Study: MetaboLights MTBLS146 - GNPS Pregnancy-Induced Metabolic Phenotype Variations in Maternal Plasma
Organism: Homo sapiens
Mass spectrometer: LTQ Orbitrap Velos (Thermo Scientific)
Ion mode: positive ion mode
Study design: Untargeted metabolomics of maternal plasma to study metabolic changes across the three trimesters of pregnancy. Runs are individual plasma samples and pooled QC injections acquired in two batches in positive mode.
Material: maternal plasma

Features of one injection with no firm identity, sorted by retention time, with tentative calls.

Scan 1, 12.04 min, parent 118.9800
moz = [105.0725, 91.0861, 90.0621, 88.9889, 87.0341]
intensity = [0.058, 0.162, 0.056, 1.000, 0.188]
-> Likely inorganic or metal-containing ion. A better scan would help confirm this. Estimated probability 0.78.

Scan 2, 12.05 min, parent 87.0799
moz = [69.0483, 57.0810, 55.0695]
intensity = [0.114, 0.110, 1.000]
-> Tentative composition C5H11O+. A better scan would help confirm this. Much of the strong signal is not assigned to this ion.

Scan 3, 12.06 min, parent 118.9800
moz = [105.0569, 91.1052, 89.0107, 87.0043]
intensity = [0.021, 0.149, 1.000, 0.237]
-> Likely inorganic or metal-containing ion. A better scan would help confirm this. Estimated probability 0.78.

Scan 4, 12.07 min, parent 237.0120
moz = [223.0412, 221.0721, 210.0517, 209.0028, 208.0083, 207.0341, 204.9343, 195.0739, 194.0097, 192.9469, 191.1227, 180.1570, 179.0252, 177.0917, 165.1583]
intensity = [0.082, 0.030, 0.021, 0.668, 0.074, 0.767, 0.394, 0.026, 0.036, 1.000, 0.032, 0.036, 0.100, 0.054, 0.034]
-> Likely inorganic or metal-containing ion. A better scan would help confirm this. Estimated probability 0.76.

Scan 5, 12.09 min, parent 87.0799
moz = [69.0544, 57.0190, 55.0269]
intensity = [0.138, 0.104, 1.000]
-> Tentative composition C5H11O+. A better scan would help confirm this. Much of the strong signal is not assigned to this ion.

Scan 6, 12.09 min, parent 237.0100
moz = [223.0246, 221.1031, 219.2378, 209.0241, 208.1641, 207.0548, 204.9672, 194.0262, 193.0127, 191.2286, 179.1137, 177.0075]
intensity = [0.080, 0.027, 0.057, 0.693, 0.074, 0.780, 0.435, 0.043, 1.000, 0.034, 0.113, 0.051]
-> Likely inorganic or metal-containing ion. A better scan would help confirm this. Estimated probability 0.69.

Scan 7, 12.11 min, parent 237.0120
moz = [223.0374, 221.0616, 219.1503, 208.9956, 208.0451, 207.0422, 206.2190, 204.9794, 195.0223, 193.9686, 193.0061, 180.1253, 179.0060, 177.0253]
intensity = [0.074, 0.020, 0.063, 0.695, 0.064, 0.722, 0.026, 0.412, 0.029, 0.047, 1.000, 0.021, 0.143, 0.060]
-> Likely inorganic or metal-containing ion. A better scan would help confirm this. Estimated probability 0.78.

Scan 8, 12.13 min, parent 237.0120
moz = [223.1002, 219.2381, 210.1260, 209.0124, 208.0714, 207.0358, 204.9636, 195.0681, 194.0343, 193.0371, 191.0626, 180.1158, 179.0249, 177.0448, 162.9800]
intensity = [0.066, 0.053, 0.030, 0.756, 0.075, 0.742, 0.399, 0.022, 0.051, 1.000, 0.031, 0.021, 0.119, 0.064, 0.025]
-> Likely inorganic or metal-containing ion. A better scan would help confirm this. Estimated probability 0.78.

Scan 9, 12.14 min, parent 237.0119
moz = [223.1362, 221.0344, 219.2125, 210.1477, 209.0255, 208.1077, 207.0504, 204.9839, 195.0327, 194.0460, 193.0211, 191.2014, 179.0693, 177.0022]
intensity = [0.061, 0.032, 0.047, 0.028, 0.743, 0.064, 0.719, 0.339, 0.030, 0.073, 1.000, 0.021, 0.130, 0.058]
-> Likely inorganic or metal-containing ion. A better scan would help confirm this. Estimated probability 0.78.

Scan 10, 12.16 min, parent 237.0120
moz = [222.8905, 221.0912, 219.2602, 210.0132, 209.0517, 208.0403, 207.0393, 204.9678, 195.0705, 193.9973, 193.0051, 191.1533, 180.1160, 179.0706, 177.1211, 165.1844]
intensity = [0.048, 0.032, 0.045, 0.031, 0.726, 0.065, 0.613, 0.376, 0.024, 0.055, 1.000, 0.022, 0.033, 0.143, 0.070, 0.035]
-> Likely inorganic or metal-containing ion. A better scan would help confirm this. Estimated probability 0.67.

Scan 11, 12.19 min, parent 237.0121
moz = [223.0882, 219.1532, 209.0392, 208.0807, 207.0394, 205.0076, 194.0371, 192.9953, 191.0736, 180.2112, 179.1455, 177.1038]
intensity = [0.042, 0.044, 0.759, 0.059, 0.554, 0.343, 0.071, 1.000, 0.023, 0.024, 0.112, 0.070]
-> Likely inorganic or metal-containing ion. A better scan would help confirm this. Estimated probability 0.77.

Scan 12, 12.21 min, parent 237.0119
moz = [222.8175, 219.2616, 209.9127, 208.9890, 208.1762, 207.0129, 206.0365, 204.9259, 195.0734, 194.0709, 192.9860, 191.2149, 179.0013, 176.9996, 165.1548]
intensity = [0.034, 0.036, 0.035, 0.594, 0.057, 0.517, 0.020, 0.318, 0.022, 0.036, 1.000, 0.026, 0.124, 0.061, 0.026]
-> Likely inorganic or metal-containing ion. A better scan would help confirm this. Estimated probability 0.74.

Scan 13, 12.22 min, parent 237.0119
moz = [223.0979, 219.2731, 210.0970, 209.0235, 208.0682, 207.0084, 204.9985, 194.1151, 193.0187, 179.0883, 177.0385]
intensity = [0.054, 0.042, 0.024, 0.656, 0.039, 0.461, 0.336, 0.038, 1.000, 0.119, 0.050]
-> Likely inorganic or metal-containing ion. A better scan would help confirm this. Estimated probability 0.76.

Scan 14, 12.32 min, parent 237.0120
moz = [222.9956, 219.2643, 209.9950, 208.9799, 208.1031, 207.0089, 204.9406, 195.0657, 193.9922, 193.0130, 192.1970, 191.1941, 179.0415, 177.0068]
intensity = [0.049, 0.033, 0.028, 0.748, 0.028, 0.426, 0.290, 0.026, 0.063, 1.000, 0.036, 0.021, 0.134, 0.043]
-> Likely inorganic or metal-containing ion. A better scan would help confirm this. Estimated probability 0.78.

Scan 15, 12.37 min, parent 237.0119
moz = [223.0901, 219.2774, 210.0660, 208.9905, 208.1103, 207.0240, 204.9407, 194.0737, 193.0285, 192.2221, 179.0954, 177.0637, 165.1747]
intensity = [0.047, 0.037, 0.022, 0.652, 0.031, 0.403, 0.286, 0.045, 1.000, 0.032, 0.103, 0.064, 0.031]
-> Likely metal adduct ion. Estimated probability 0.56.

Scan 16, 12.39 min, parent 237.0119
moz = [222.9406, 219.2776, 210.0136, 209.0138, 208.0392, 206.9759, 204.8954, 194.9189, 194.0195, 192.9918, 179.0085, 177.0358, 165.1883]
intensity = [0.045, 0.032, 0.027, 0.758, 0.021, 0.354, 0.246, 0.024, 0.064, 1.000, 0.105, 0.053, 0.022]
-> Likely inorganic or metal-containing ion. A better scan would help confirm this. Estimated probability 0.78.

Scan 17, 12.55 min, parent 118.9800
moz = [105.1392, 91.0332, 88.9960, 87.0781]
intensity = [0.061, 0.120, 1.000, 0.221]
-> Likely inorganic or metal-containing ion. A better scan would help confirm this. Estimated probability 0.78.

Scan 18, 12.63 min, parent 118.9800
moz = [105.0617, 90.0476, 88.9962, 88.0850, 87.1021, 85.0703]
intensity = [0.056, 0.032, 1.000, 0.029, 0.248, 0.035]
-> Likely inorganic or metal-containing ion. A better scan would help confirm this. Estimated probability 0.78.

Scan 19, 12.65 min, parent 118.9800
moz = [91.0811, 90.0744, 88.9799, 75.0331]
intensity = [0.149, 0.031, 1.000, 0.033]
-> Likely inorganic or metal-containing ion. A better scan would help confirm this. Estimated probability 0.78.

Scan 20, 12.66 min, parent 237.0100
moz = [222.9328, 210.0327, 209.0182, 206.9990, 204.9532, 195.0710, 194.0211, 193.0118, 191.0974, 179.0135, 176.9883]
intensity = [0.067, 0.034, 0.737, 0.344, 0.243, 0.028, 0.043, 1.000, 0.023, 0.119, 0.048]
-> Likely inorganic or metal-containing ion. A better scan would help confirm this. Estimated probability 0.73.

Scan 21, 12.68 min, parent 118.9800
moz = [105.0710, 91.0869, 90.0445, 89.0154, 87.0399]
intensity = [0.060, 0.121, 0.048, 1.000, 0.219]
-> Likely inorganic or metal-containing ion. A better scan would help confirm this. Estimated probability 0.78.

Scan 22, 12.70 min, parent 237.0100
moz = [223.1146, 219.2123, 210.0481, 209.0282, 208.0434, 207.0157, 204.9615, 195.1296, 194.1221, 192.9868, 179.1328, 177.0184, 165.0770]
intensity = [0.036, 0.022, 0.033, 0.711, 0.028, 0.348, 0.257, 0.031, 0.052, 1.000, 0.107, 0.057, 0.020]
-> Likely inorganic or metal-containing ion. A better scan would help confirm this. Estimated probability 0.78.

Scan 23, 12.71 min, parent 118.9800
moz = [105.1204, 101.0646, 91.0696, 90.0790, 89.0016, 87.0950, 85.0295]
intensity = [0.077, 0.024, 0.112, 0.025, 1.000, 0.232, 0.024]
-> Likely inorganic or metal-containing ion. A better scan would help confirm this. Estimated probability 0.78.

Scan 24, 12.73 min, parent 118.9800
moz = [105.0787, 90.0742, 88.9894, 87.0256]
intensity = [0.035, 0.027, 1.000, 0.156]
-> Likely inorganic or metal-containing ion. A better scan would help confirm this. Estimated probability 0.78.

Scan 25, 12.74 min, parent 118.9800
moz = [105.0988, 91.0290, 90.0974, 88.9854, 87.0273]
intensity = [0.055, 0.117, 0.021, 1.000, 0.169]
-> Likely inorganic or metal-containing ion. A better scan would help confirm this. Estimated probability 0.78.
